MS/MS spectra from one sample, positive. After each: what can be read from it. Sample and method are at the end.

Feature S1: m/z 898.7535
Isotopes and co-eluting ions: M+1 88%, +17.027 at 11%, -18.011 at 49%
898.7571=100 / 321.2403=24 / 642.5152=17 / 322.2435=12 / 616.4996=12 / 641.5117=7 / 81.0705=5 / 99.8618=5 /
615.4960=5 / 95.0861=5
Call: Ion formula C55H102NaO7+; adduct and structure open. What was isolated is the M+1 isotope of that ion. Retention 18.1 min. Collision energy 27.5.

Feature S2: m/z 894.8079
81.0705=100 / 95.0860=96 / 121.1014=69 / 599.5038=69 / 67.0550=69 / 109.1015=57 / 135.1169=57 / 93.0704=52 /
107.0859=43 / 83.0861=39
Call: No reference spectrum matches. Formula: undetermined. By mass alone: 109.1015 C8H13+, 107.0859 C8H11+, 95.0860 C7H11+, 93.0704 C7H9+, 83.0861 C6H11+, 81.0705 C6H9+, 67.0550 C5H7+. The spectrum may be mixed. Retention 18.0 min. Collision energy 27.5.

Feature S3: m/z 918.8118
619.5302=100 = C39H71O5+ / 95.0860=74 = C7H11+ / 81.0705=66 = C6H9+ / 603.5352=53 = C39H71O4+ / 109.1015=43 = C8H13+ / 83.0862=40 = C6H11+ / 121.1014=38 / 67.0550=37 = C5H7+ /
97.1017=33 = C7H13+ / 573.4882=32 = C37H65O4+
Call: Ion formula probably C57H108NO7+. The spectrum may be mixed. Retention 18.2 min. Collision energy 27.5.

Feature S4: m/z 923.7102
641.5120=100 = C39H70NaO5+ / 321.2403=87 = C18H34NaO3+ / 81.0705=19 = C6H9+ / 95.0861=18 = C7H11+ / 67.0550=14 = C5H7+ / 109.1016=14 = C8H13+ / 645.4863=12 = C41H66NaO4+ / 667.4683=11 /
83.0862=11 = C6H11+ / 595.4704=9 = C37H64NaO4+
Call: Ion formula probably C59H96NaO6+. The spectrum may be mixed. Retention 18.2 min. Collision energy 27.5.

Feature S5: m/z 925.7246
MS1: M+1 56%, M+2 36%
645.4861=100 = C41H66NaO4+ / 621.4860=61 = C39H66NaO4+ / 81.0705=43 = C6H9+ / 95.0861=36 = C7H11+ / 599.5038=36 / 643.5217=30 / 623.5040=28 / 67.0550=27 = C5H7+ /
321.2404=26 = C18H34NaO3+ / 641.5117=23
Call: Ion formula probably C59H98NaO6+. Retention 18.2 min. Collision energy 27.5.

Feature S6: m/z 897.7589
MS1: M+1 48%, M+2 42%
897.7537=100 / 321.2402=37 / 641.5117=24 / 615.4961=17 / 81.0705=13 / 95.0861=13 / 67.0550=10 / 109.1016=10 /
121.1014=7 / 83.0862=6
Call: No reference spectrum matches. Formula: undetermined. By mass alone: 109.1016 C8H13+, 95.0861 C7H11+, 83.0862 C6H11+, 81.0705 C6H9+, 67.0550 C5H7+. Retention 18.0 min. Collision energy 27.5.

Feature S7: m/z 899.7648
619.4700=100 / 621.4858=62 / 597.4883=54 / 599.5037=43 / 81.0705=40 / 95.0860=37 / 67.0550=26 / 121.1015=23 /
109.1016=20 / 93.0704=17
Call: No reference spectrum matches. Formula: undetermined. By mass alone: 109.1016 C8H13+, 95.0860 C7H11+, 93.0704 C7H9+, 81.0705 C6H9+, 67.0550 C5H7+. The spectrum may be mixed. Retention 17.9 min. Collision energy 27.5.

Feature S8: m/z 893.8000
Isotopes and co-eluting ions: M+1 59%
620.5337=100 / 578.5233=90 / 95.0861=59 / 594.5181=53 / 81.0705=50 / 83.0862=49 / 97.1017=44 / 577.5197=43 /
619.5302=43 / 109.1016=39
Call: Ion formula C55H106NO7+; adduct and structure open. Class: Glycerolipids. What was isolated is the M+1 isotope of that ion. Retention 18.1 min. Collision energy 27.5.

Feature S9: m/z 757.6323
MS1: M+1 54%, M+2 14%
757.6324=100 = precursor / 95.0861=9 = C7H11+ / 479.4102=8 / 493.4260=7 / 501.3923=7 = C30H54NaO4+ / 515.4077=7 = C31H56NaO4+ / 81.0705=7 = C6H9+ / 71.0863=7 = C5H11+ /
57.0707=6 = C4H9+ / 453.3944=6
Call: Ion C46H86NaO6+, likely [M+Na]+ of C46H86O6; structure open. A better scan would help confirm this. Retention 18.0 min. Collision energy 27.5.

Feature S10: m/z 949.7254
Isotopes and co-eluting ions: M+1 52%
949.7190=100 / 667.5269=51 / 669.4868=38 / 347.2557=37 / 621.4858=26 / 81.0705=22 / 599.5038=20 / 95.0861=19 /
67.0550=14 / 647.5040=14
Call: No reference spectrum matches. Formula: undetermined. By mass alone: 95.0861 C7H11+, 81.0705 C6H9+, 67.0550 C5H7+. Retention 17.9 min. Collision energy 27.5.

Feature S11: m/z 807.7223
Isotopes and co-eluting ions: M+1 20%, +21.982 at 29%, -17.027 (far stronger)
95.0861=100 = C7H11+ / 81.0705=74 = C6H9+ / 109.1016=60 = C8H13+ / 83.0862=48 = C6H11+ / 67.0550=44 = C5H7+ / 69.0706=41 = C5H9+ / 509.4478=39 / 71.0863=38 = C5H11+ /
57.0708=38 = C4H9+ / 96.0895=38
Call: Ion formula probably C49H95N2O6+. Another ion of the same compound would help confirm this. Retention 18.0 min. Collision energy 27.5.

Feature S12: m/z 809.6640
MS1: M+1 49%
809.6637=100 = precursor / 507.4416=10 / 529.4235=10 = C32H58NaO4+ / 95.0861=9 = C7H11+ / 81.0705=8 = C6H9+ / 567.4392=7 = C35H60NaO4+ / 109.1017=6 = C8H13+ / 545.4574=6 /
83.0862=4 = C6H11+ / 121.1015=4
Call: Ion formula probably C50H90NaO6+. Retention 18.0 min. Collision energy 27.5.

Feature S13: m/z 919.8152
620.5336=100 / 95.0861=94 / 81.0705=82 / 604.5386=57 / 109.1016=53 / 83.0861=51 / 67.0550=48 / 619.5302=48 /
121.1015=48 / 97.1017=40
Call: Ion formula probably C57H108NO7+. What was isolated is the M+1 isotope of that ion. The spectrum may be mixed. Retention 18.2 min. Collision energy 27.5.

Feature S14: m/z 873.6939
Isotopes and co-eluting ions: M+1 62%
873.6940=100 = precursor / 593.4547=17 = C37H62NaO4+ / 619.4700=15 = C39H64NaO4+ / 595.4702=13 = C37H64NaO4+ / 81.0705=10 = C6H9+ / 95.0860=10 = C7H11+ / 573.4881=10 / 571.4725=10 /
597.4882=9 / 121.1015=7
Call: Ion formula probably C55H94NaO6+. Retention 17.8 min. Collision energy 27.5.

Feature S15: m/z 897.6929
81.0705=100 = C6H9+ / 95.0861=91 = C7H11+ / 67.0550=69 = C5H7+ / 321.2404=49 = C18H34NaO3+ / 109.1016=49 = C8H13+ / 599.4955=47 / 121.1015=43 / 600.5002=41 /
641.5102=38 / 93.0704=35 = C7H9+
Call: Ion C57H94NaO6+, likely [M+Na]+ of C57H94O6; structure open. Class: Glycerolipids. A better scan would help confirm this. The spectrum may be mixed. Retention 17.8 min. Collision energy 27.5.

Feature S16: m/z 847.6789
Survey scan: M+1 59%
847.6791=100 = precursor / 569.4547=13 = C35H62NaO4+ / 567.4393=13 = C35H60NaO4+ / 619.4703=12 = C39H64NaO4+ / 547.4728=11 / 95.0861=10 = C7H11+ / 81.0705=8 = C6H9+ / 545.4573=8 /
597.4885=8 / 67.0550=5 = C5H7+
Call: Ion formula probably C53H92NaO6+. Retention 17.9 min. Collision energy 27.5.

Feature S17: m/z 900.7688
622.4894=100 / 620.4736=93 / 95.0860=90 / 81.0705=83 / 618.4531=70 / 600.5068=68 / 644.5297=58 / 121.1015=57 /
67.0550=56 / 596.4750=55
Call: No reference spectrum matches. Formula: undetermined. By mass alone: 95.0860 C7H11+, 81.0705 C6H9+, 67.0550 C5H7+. The spectrum may be mixed. Retention 18.1 min. Collision energy 27.5.

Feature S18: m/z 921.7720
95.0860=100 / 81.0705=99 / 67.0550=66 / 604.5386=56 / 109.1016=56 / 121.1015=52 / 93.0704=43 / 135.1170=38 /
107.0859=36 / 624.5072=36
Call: Ion formula probably C59H102NO6+. Retention 18.0 min. Collision energy 27.5.

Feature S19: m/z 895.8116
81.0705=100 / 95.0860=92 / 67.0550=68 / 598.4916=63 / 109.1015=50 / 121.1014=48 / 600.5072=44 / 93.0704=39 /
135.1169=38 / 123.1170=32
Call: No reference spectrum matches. Formula: undetermined. By mass alone: 123.1170 C9H15+, 109.1015 C8H13+, 95.0860 C7H11+, 93.0704 C7H9+, 81.0705 C6H9+, 67.0550 C5H7+. The spectrum may be mixed. Retention 17.9 min. Collision energy 27.5.

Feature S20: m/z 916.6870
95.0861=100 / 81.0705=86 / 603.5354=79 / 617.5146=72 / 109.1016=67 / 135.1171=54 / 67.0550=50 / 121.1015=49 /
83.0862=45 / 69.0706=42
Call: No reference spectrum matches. Formula: undetermined. By mass alone: 109.1016 C8H13+, 95.0861 C7H11+, 83.0862 C6H11+, 81.0705 C6H9+, 69.0706 C5H9+, 67.0550 C5H7+. The spectrum may be mixed. Retention 17.8 min. Collision energy 27.5.

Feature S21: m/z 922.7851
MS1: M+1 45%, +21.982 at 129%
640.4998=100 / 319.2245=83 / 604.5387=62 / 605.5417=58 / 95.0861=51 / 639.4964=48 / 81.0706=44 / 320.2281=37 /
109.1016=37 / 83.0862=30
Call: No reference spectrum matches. Formula: undetermined. By mass alone: 109.1016 C8H13+, 95.0861 C7H11+, 83.0862 C6H11+, 81.0706 C6H9+. Retention 17.8 min. Collision energy 27.5.

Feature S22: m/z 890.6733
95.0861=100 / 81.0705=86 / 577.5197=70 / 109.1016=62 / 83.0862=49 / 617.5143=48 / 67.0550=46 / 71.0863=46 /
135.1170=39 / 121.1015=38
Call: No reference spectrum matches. Formula: undetermined. By mass alone: 109.1016 C8H13+, 95.0861 C7H11+, 83.0862 C6H11+, 81.0705 C6H9+, 71.0863 C5H11+, 67.0550 C5H7+. The spectrum may be mixed. Retention 17.8 min. Collision energy 27.5.

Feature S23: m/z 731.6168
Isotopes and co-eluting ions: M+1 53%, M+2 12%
731.6168=100 = precursor / 509.4572=16 / 481.4259=16 / 95.0861=15 = C7H11+ / 467.4102=14 / 57.0707=14 = C4H9+ / 71.0863=14 = C5H11+ / 531.4393=12 = C32H60NaO4+ /
503.4079=12 = C30H56NaO4+ / 85.1018=10 = C6H13+
Call: Ion formula probably C44H84NaO6+. Retention 18.0 min. Collision energy 27.5.

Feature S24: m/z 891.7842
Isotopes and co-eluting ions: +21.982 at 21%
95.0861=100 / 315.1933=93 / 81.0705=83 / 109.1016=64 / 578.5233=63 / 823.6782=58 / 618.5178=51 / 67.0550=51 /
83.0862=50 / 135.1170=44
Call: Ion formula probably C55H104NO7+. Retention 18.2 min. Collision energy 27.5.

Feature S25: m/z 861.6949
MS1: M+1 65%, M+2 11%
861.6948=100 = precursor / 81.0706=14 = C6H9+ / 95.0861=12 = C7H11+ / 583.4708=11 = C36H64NaO4+ / 581.4547=11 = C36H62NaO4+ / 109.1016=9 = C8H13+ / 561.4884=9 / 83.0862=9 = C6H11+ /
121.1015=8 / 559.4732=7
Call: Ion C54H94NaO6+, likely [M+Na]+ of C54H94O6; structure open. Class: Glycerolipids. Retention 18.1 min. Collision energy 27.5.

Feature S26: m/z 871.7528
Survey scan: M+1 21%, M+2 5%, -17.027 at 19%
81.0706=100 = C6H9+ / 95.0861=96 = C7H11+ / 67.0550=65 = C5H7+ / 109.1016=62 = C8H13+ / 615.4962=51 / 121.1015=47 / 83.0862=47 = C6H11+ / 321.2403=47 = C15H33N2O5+ /
135.1171=38 / 69.0707=38 = C5H9+
Call: Ion formula probably C54H99N2O6+. Another ion of the same compound would help confirm this. Retention 18.2 min. Collision energy 27.5.

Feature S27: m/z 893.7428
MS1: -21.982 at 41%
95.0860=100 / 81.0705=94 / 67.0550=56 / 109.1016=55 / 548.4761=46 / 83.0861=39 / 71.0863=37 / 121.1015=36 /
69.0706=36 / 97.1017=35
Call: Ion formula probably C57H98NO6+. Retention 17.9 min. Collision energy 27.5.

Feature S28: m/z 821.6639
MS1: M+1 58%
821.6635=100 = precursor / 549.4796=50 / 550.4824=41 / 95.0861=39 = C7H11+ / 81.0705=36 = C6H9+ / 83.0862=32 = C6H11+ / 548.4763=29 / 109.1016=26 = C8H13+ /
121.1015=25 / 69.0706=25 = C5H9+
Call: Ion formula probably C51H90NaO6+. Class: Glycerolipids. A better scan would help confirm this. Retention 18.2 min. Collision energy 27.5.

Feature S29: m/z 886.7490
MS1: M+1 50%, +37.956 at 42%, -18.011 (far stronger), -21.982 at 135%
575.5041=100 = C37H67O4+ / 95.0861=33 = C7H11+ / 81.0706=33 = C6H9+ / 109.1016=24 = C8H13+ / 67.0550=18 = C5H7+ / 83.0862=17 = C6H11+ / 123.1171=15 = C9H15+ / 71.0863=14 = C5H11+ /
97.1017=12 = C7H13+ / 69.0707=12 = C5H9+
Call: Ion C55H100NO7+, likely [M+NH4]+ of C55H96O7; structure open. Class: Glycerolipids. Retention 17.9 min. Collision energy 27.5.

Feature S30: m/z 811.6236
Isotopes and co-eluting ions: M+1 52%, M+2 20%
81.0706=100 = C6H9+ / 96.9633=94 / 95.0861=92 = C7H11+ / 83.0862=74 = C6H11+ / 530.4272=65 = C36H59K+• / 109.1015=61 = C8H13+ / 743.6131=60 / 611.4931=57 /
531.4307=52 / 71.0863=51 = C5H11+
Call: Ion formula probably C49H88KO6+. Retention 17.9 min. Collision energy 27.5.

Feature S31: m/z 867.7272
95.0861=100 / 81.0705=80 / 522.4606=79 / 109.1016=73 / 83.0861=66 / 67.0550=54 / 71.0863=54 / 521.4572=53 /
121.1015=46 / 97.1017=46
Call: Ion formula probably C55H96NO6+. Retention 17.9 min. Collision energy 27.5.

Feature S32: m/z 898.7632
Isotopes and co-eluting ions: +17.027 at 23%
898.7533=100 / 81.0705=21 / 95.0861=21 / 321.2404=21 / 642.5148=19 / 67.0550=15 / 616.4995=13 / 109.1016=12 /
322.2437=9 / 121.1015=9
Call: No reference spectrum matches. Formula: undetermined. By mass alone: 109.1016 C8H13+, 95.0861 C7H11+, 81.0705 C6H9+, 67.0550 C5H7+. Retention 17.9 min. Collision energy 27.5.

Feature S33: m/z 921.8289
81.0705=100 = C6H9+ / 95.0861=96 = C7H11+ / 67.0550=69 = C5H7+ / 109.1016=51 = C8H13+ / 121.1015=50 / 93.0704=40 = C7H9+ / 135.1170=39 / 83.0861=34 = C6H11+ /
107.0860=33 = C8H11+ / 624.5073=31
Call: Ion formula probably C61H109O5+. The spectrum may be mixed. Retention 18.1 min. Collision energy 27.5.

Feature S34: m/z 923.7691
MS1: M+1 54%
923.7701=100 = precursor / 641.5120=44 = C39H70NaO5+ / 321.2403=36 = C18H34NaO3+ / 95.0860=4 = C7H11+ / 81.0705=4 = C6H9+ / 109.1016=3 = C8H13+ / 603.5352=3 / 83.0861=3 = C6H11+ /
67.0547=2 = C5H7+ / 97.1017=2 = C7H13+
Call: Ion formula probably C57H104NaO7+. Retention 18.0 min. Collision energy 27.5.

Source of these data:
Species: Homo sapiens
Acquired on: Thermo Q Exactive Orbitrap
Sample: extract: hexane phase (neutral lipids); clinical group: healthy; material: adipose tissue; sample source: Abdominal WAT; chromatography: Reversed phase; Thermo Accucore C18 (150 x 2.1mm,2.6um); extraction phase: HEX
Dataset: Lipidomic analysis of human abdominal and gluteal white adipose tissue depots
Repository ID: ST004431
